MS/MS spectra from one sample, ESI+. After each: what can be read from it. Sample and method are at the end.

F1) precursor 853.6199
133.0650:53[C9H9O+] 171.0141:15[C3H7O8+] 173.0963:100[C12H13O+] 175.1118:22[C12H15O+] 191.1069:37[C12H15O2+] 233.0994:20 247.0452:13[C9H11O8+] 251.1098:11 271.0818:20[C12H15O7+] 305.1538:12[C21H21O2+] 317.1935:21 355.1758:20[C18H27O7+] 485.3801:12 591.4630:17
Result: Best ion formula, uncertain: C40H89N2O16+. Another ion of the same compound would help confirm this. Confidence 0.71. tR 486 s.

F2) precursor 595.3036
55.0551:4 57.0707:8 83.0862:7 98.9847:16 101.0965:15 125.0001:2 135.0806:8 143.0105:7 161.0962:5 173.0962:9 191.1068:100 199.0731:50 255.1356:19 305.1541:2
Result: Candidate ion formulas, none certain: C31H48O9P+ (score 0.28, explains 100%). Fragments with one fitting formula: 135.0806 C9H11O+, 101.0965 C6H13O+, 83.0862 C6H11+, 57.0707 C4H9+. tR 486 s.

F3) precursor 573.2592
177.0291:3[C4H11NaO4P+] 233.0915:12[C8H19NaO4P+] 372.7748:3 395.0749:3 437.2256:3 443.1229:4[C21H25NaO7P+] 511.3110:3 517.1967:14[C25H35NaO8P+ (loss of C4H8)] 573.2592:100[C29H43NaO8P+ precursor]
Result: Ion C29H43NaO8P+, likely [M+Na]+ of C29H43O8P; structure open. Another ion of the same compound would help confirm this. Confidence 0.85. tR 487 s.

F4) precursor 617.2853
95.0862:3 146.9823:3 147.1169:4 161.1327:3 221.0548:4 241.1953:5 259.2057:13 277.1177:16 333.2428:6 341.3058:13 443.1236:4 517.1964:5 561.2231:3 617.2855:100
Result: Precursor loses C4H8 to 561.2231. Fragments with one fitting formula: 161.1327 C12H17+, 147.1169 C11H15+, 95.0862 C7H11+. tR 487 s.

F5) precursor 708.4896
57.0707:36[C4H9+] 87.0447:25[C4H7O2+] 89.0603:100[C4H9O2+] 121.0651:12[C8H9O+] 131.0705:13[C6H11O3+] 133.0861:92[C6H13O3+] 165.0912:15[C10H13O2+] 175.0967:9[C8H15O4+] 177.1123:31[C8H17O4+] 233.1901:27[C16H25O+] 277.2163:53[C18H29O2+] 321.2424:10[C20H33O3+] 691.4619:10[C36H67O12+ (loss of NH3)] 708.4902:11[C36H70NO12+ precursor]
Result: Tentatively Octoxynol-11, CC(C)(C)CC(C)(C)c1ccc(OCCOCCOCCOCCOCCOCCOCCOCCOCCOCCOCCO)cc1 (C36H66O12, [M+NH4]+). Class: Benzene and substituted derivatives. Confidence 0.65. tR 487 s.
Candidates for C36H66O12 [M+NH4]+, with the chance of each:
  65% Octoxynol-11, CC(C)(C)CC(C)(C)c1ccc(OCCOCCOCCOCCOCCOCCOCCOCCOCCOCCOCCO)cc1
  3% CCCCCCCCc1ccc(OCCOCCOCCOCCOCCOCCOCCOCCOCCOCCOCCO)cc1
  32% none of these

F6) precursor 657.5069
107.0494:1[C7H7O+] 133.0650:3[C9H9O+] 135.0806:5[C9H11O+] 173.0965:1[C12H13O+] 299.1988:2[C18H28NaO2+] 317.2088:11[C18H30NaO3+] 325.1804:2 341.3052:3[C21H41O3+] 373.2354:12[C21H34NaO4+] 457.2365:1 642.3144:1 657.5073:100[C39H70NaO6+ precursor]
Result: Best ion formula, uncertain: C39H70NaO6+. tR 487 s.

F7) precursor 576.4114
57.0707:38[C4H9+] 87.0447:14[C4H7O2+] 89.0603:100[C4H9O2+] 121.0651:18[C8H9O+] 133.0861:96[C6H13O3+] 165.0913:28[C10H13O2+] 177.1124:34[C8H17O4+] 209.1174:13[C12H17O3+] 233.1902:26[C16H25O+] 277.2165:63[C18H29O2+] 321.2422:11 447.2592:21[C22H39O9+] 559.3846:30[C30H55O9+ (loss of NH3)] 576.4117:13[C30H58NO9+ precursor]
Result: Tentatively Anapoe-X-114, CC(C)(C)CC(C)(C)c1ccc(OCCOCCOCCOCCOCCOCCOCCOCCO)cc1 (C30H54O9, [M+NH4]+). Confidence 0.54. tR 490 s.
Candidates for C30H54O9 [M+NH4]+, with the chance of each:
  54% Anapoe-X-114, CC(C)(C)CC(C)(C)c1ccc(OCCOCCOCCOCCOCCOCCOCCOCCO)cc1
  11% CCCCCCCCc1ccc(OCCOCCOCCOCCOCCOCCOCCOCCO)cc1
  35% none of these

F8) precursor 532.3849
57.0707:37[C4H9+] 87.0447:12[C4H7O2+] 89.0603:100 121.0651:24[C8H9O+] 133.0861:100 165.0912:39[C10H13O2+] 177.1123:34 209.1174:23[C12H17O3+] 233.1901:29[C16H25O+] 277.2164:64[C18H29O2+] 321.2427:16 403.2329:47[C20H35O8+] 515.3583:48[C28H51O8+ (loss of NH3)] 532.3854:11[C28H54NO8+ precursor]
Result: Likely CC(C)(C)CC(C)(C)c1ccc(OCCOCCOCCOCCOCCOCCOCCO)cc1 (C28H50O8, [M+NH4]+). Class: Benzene and substituted derivatives. Confidence 0.79. tR 491 s.
Candidates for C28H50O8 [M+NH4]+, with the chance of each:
  79% CC(C)(C)CC(C)(C)c1ccc(OCCOCCOCCOCCOCCOCCOCCO)cc1
  21% none of these

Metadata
Source: Hypericum perforatum
Mass spectrometer: Orbitrap Fusion
Study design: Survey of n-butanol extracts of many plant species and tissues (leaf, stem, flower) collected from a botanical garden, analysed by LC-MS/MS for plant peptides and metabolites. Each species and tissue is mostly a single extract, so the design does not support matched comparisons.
Setting: botanical garden, adult live plants
Material: flower
Title: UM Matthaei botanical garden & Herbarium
